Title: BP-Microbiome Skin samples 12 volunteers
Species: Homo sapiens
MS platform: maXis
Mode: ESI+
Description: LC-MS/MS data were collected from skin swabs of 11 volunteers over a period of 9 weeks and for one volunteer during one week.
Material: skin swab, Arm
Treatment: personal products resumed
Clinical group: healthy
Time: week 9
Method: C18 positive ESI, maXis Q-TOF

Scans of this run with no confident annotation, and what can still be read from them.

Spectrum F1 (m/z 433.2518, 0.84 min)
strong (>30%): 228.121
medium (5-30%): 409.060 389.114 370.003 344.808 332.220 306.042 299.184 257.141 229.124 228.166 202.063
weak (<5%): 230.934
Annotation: [2M+Na]+ of C9H19NO4; best candidate, uncertain: Dexpanthenol, CC(C)(CO)C(O)C(=O)NCCCO. This ion alone may not settle the call. Confidence 0.52.

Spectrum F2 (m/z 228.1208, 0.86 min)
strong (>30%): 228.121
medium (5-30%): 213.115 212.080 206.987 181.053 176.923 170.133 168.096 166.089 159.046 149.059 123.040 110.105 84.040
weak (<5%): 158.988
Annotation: The ion is C9H19NNaO4+. This ion alone may not settle the call.

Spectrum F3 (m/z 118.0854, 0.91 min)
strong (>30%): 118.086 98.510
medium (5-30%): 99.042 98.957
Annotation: Tentative composition C5H12NO2+.

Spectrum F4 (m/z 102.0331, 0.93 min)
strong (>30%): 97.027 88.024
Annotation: Tentative composition C7H4N+. Possibly formed in the source. Some main peaks are unassigned, so the spectrum may be mixed.

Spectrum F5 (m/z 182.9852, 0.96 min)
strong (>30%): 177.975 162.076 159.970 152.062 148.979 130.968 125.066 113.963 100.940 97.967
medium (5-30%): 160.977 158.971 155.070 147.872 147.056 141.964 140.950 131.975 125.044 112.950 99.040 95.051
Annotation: Reads as inorganic or metal-containing ion. A better scan would help confirm this. Confidence 0.78.

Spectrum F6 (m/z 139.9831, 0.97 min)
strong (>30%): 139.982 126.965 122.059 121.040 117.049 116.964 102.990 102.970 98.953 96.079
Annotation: Reads as inorganic or metal-containing ion. A better scan would help confirm this. Confidence 0.75.

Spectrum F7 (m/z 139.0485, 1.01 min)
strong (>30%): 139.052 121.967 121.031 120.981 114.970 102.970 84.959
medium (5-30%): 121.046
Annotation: Reads as inorganic or metal-containing ion. A better scan would help confirm this. Confidence 0.63.

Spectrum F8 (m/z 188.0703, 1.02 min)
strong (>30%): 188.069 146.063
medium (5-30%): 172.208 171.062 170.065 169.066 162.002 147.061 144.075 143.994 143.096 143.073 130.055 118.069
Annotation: The ion is C11H10NO2+. Some main peaks are unassigned, so the spectrum may be mixed.
